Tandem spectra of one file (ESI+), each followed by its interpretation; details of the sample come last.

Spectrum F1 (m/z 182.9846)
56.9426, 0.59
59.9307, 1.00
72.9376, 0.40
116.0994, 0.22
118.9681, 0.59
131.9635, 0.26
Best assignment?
Likely inorganic or metal-containing ion. Elutes at 970 s. Energy setting: 53.

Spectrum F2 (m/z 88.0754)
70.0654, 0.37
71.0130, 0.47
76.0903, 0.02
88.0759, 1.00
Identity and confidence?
Ion C4H10NO+, likely [M+H]+ of C4H9NO; structure open. Elutes at 969 s. Energy setting: 53.

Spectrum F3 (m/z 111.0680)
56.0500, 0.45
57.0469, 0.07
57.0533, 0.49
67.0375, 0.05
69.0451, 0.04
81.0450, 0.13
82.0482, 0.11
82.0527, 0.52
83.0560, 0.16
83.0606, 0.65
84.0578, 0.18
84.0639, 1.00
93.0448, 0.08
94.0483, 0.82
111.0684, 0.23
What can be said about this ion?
Formula: undetermined. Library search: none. The spectrum may be mixed. Elutes at 970 s. Energy setting: 53.

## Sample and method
Organism or sample type: Rattus norvegicus
Instrument: Thermo Q Exactive Orbitrap
Preparation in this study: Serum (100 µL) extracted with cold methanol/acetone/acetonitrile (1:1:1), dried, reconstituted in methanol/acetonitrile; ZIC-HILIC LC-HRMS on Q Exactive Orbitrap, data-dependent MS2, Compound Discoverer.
Dose: 15 mg/kg/day
Time: 3 weeks treatment
Treatment: fluoxetine
Material: serum
Health: chronic social isolation (depression model)
Project: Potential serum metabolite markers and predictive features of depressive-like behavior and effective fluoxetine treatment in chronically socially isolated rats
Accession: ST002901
